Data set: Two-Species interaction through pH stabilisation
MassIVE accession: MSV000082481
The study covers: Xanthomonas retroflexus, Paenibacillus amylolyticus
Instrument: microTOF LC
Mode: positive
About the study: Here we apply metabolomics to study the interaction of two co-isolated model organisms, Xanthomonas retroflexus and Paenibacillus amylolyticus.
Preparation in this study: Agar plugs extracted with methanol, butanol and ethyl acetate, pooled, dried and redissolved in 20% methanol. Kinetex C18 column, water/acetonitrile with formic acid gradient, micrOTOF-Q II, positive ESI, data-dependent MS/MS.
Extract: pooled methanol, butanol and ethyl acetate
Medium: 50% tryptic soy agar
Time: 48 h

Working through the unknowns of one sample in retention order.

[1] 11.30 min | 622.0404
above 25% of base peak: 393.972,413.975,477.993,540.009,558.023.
Likely inorganic or metal-containing ion. A better scan would help confirm this. (p = 0.78)

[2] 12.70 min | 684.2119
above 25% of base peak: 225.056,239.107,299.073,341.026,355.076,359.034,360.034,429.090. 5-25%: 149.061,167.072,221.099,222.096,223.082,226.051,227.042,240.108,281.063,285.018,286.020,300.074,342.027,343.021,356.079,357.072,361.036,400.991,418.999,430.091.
Likely siloxane background ion. A better scan would help confirm this. (p = 0.90)

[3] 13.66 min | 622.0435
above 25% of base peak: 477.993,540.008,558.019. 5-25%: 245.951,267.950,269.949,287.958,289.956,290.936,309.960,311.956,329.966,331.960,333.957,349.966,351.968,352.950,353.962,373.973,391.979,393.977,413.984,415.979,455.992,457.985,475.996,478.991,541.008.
Likely inorganic or metal-containing ion. (p = 0.80)
